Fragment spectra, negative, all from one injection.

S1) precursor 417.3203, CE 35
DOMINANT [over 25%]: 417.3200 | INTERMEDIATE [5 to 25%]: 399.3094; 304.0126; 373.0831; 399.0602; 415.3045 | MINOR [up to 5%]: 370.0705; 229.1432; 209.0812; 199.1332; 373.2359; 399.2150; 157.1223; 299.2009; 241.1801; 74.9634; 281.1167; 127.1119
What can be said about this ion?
Ion formula probably C23H45O6-. tR 1.7 min.

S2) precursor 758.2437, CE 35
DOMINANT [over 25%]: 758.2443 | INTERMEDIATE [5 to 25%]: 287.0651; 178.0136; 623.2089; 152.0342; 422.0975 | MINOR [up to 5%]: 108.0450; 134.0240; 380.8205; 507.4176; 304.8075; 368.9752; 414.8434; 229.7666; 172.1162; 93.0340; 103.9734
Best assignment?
No confident match or formula. tR 1.7 min.

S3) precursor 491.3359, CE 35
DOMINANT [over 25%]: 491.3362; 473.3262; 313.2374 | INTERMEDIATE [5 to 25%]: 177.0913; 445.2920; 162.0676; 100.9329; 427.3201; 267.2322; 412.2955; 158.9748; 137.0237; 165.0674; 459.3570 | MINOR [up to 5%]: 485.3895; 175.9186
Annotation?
Ion formula probably C29H47O6-. The spectrum may be mixed. tR 1.7 min.

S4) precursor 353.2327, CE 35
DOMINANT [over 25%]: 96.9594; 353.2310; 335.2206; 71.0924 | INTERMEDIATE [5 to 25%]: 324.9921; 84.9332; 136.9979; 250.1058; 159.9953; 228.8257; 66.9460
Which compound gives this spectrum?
Ion formula C20H33O5-; adduct and structure open. A better scan would help confirm this. The spectrum may be mixed. tR 1.8 min.

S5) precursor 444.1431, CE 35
DOMINANT [over 25%]: 444.1447 [C26H22NO6- precursor]; 354.1480 [C24H20NO2- (loss of C2H2O4)]; 426.1326 [C26H20NO5- (loss of H2O)]; 262.0497; 398.1367 [C25H20NO4- (loss of CH2O2)]; 398.2762; 148.0396 [C8H6NO2-]; 280.0607 [C16H10NO4-]; 382.1422 [C25H20NO3- (loss of CH2O3)]; 112.9848 | INTERMEDIATE [5 to 25%]: 441.2199; 71.0956; 263.0587; 341.2534; 131.9168; 279.0519 [C16H9NO4-•]; 357.2038; 141.9519
Identity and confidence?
Ion formula probably C26H22NO6-. Another ion of the same compound would help confirm this. tR 1.8 min.

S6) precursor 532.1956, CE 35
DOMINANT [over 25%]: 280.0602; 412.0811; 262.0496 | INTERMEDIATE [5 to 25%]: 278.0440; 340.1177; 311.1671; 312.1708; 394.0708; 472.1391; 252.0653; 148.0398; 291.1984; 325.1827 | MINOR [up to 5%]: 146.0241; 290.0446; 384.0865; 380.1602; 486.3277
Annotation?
Not annotated. tR 1.8 min.

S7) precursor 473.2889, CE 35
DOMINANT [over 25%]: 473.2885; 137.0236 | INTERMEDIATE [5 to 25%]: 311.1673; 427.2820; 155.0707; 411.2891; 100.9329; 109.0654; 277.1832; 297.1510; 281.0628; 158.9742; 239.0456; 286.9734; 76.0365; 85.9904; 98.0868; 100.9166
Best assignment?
Precursor loses CH2O2 to 427.2820. tR 1.8 min.

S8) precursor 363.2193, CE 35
DOMINANT [over 25%]: 255.2317 [C16H31O2-]; 363.2195 [C18H35O5S- precursor] | INTERMEDIATE [5 to 25%]: 295.2265 [C18H31O3- (loss of H4O2S)]; 317.2093; 232.7856; 78.0558; 169.8988; 288.8856; 64.9490; 85.9738; 91.8872
Which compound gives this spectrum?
Ion formula probably C18H35O5S-. A better scan would help confirm this. tR 2.1 min.
Chance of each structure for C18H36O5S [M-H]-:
  2-hexadecanoyloxyethanesulfonic acid, CCCCCCCCCCCCCCCC(=O)OCCS(=O)(=O)O (0.22)
  1-hydroxyethylsulfonyl hexadecanoate, CCCCCCCCCCCCCCCC(=O)OS(=O)(=O)C(C)O (0.04)
  something else (0.74)

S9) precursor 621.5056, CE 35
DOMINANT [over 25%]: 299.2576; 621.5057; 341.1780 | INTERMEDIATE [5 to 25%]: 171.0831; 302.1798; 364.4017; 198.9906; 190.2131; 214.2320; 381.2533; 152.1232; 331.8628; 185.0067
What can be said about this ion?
Ion formula C36H70NaO6-; adduct and structure open. Another ion of the same compound would help confirm this. The spectrum may be mixed. tR 2.1 min.

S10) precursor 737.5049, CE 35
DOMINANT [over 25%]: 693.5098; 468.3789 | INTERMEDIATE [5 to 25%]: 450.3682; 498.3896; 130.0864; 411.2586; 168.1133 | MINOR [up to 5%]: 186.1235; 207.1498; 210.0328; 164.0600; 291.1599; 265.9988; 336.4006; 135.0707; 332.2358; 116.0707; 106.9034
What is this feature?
Unassigned. tR 2.1 min.

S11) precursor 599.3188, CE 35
DOMINANT [over 25%]: 299.1999 [C20H27O2-]; 599.3202 [C27H52O12P- precursor]; 463.2716 | INTERMEDIATE [5 to 25%]: 283.2629 [C18H35O2-]; 98.0558; 103.0403 [C4H7O3-]; 292.1853; 146.1148; 75.0726
Annotation?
Likely formula C27H53O12P ([M-H]-, ion C27H52O12P-). A better scan would help confirm this. tR 2.2 min.

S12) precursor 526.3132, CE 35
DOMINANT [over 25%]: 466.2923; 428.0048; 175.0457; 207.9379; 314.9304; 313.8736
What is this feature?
A weak lead: LPE 18:0, C23H48NO7P, [M+HCOO]-. Much of the strong signal is not assigned to this ion. tR 2.3 min.

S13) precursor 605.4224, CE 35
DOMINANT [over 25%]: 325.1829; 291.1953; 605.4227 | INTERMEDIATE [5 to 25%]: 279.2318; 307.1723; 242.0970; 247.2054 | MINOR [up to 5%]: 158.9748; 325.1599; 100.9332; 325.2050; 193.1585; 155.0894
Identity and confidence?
Formula candidates: C36H61O5S- 0.63. The first would be C36H62O5S as [M-H]-. Under C36H61O5S-: fragment formulas: 325.1829 C18H29O3S-, 307.1723 C18H27O2S-, 291.1953 C18H27O3-, 279.2318 C18H31O2-, 247.2054 C17H27O-. tR 2.6 min.

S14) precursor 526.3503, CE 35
DOMINANT [over 25%]: 466.3289 [C23H49NO6P- (loss of C2H4O2)] | INTERMEDIATE [5 to 25%]: 78.9586 [O3P-]; 317.0065; 247.7509; 501.8033; 128.9058; 401.3893
Best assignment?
Likely formula C24H52NO6P ([M+HCOO]-, ion C25H53NO8P-). Class: Glycerophospholipids. A better scan would help confirm this. tR 2.6 min.

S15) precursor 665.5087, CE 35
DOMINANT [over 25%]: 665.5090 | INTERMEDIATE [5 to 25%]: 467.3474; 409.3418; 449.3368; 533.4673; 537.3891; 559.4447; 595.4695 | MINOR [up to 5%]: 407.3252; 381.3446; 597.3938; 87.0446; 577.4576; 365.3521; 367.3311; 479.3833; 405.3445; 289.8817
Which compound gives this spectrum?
Precursor loses C5H8O4 to 533.4673. Formula candidates: C38H69N2O7- 0.70. Under C38H69N2O7-: assigned ions: 559.4447 C34H59N2O4-, 537.3891 C30H53N2O6-, 533.4673 C33H61N2O3-, 479.3833 C28H51N2O4-, 467.3474 C26H47N2O5-, 449.3368 C26H45N2O4-, 409.3418 C24H45N2O3-, 407.3252 C24H43N2O3-, 367.3311 C22H43N2O2-, 365.3521 C23H45N2O-, 87.0446 C4H7O2-. tR 3.0 min.

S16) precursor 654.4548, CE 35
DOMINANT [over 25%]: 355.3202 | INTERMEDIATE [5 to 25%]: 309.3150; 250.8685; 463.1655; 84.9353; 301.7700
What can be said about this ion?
Formula candidates: C36H64NO9- 0.15. tR 3.1 min.

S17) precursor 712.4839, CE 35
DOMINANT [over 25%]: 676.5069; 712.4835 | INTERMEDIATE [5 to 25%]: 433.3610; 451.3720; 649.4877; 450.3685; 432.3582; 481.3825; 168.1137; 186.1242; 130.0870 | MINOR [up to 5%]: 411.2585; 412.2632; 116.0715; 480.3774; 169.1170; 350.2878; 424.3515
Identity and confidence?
Precursor loses HCl to 676.5069. tR 3.3 min.

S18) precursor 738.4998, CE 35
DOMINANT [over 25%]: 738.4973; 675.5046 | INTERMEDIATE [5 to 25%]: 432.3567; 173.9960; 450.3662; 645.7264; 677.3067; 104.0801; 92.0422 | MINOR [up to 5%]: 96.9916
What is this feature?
Unassigned. tR 3.4 min.

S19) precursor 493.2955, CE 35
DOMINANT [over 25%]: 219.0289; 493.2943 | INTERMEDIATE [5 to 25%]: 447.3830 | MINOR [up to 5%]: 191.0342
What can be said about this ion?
Formula candidates: C31H41O5- 0.15. tR 3.5 min.

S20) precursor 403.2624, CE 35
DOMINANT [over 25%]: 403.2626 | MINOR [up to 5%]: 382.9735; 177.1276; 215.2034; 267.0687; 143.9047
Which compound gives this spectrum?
Ion formula C28H35O2-; adduct and structure open. A better scan would help confirm this. tR 3.5 min.

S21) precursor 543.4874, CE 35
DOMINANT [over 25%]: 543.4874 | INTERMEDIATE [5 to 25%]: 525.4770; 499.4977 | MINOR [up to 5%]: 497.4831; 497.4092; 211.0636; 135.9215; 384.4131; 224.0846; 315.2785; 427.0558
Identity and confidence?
Precursor loses H2O to 525.4770, CO2 to 499.4977. Formula candidates: C35H63N2O2- 0.97. Under C35H63N2O2-: main product ions: 525.4770 C35H61N2O-, 499.4977 C34H63N2-. tR 3.6 min.

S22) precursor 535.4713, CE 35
DOMINANT [over 25%]: 535.4710 [C34H63O4- precursor]; 143.1068 [C8H15O2-] | MINOR [up to 5%]: 489.3748; 89.0238; 157.1225; 255.2316
Which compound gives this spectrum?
[M-H]- of C34H64O4; probably 9-octanoyloxyhexacos-15-enoic acid, CCCCCCCCCCC=CCCCCCC(CCCCCCCC(=O)O)OC(=O)CCCCCCC or a near isomer. Class: Fatty Acyls. tR 3.8 min.
Chance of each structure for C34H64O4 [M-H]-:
  9-octanoyloxyhexacos-15-enoic acid, CCCCCCCCCCC=CCCCCCC(CCCCCCCC(=O)O)OC(=O)CCCCCCC (0.74)
  something else (0.26)

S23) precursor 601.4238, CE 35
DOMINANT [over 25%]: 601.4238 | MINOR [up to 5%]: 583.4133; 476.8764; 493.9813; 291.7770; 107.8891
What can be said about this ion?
Precursor loses H2O to 583.4133. Formula candidates: C40H57O4- 0.79. The first would be C40H58O4 as [M-H]-. tR 3.8 min.

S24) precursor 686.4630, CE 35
DOMINANT [over 25%]: 618.4744 [C34H68NO6S- (loss of CHNaO2)] | INTERMEDIATE [5 to 25%]: 350.2352 [C17H36NO4S-]; 392.2456 [C19H38NO5S-] | MINOR [up to 5%]: 650.4931; 686.4680 [C35H69NNaO8S- precursor]
Which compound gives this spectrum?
Likely formula C34H69NO6S ([M-H+HCOONa]-, ion C35H69NNaO8S-). Class: Fatty Acyls. Another ion of the same compound would help confirm this. tR 3.8 min.

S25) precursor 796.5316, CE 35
DOMINANT [over 25%]: 796.5313 [C40H79NO12P- precursor]; 634.4794 [C34H69NO7P-] | INTERMEDIATE [5 to 25%]: 96.9690 [H2O4P-] | MINOR [up to 5%]: 259.0213 [C6H12O9P-]; 618.4757; 239.7975; 219.2789; 219.1431; 168.0591; 126.8975
What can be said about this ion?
Likely formula C40H80NO12P ([M-H]-, ion C40H79NO12P-). Class: Sphingolipids. tR 3.8 min.

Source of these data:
Source: Homo sapiens
Mass spectrometer: Obitrap ID-X Tribrid
Material: tibial bone
Method: HILIC, negative ESI, metabolomics
Decomposition stage: Skeletonised
Time: 872 days post-mortem
Clinical group: deceased body donor
Study: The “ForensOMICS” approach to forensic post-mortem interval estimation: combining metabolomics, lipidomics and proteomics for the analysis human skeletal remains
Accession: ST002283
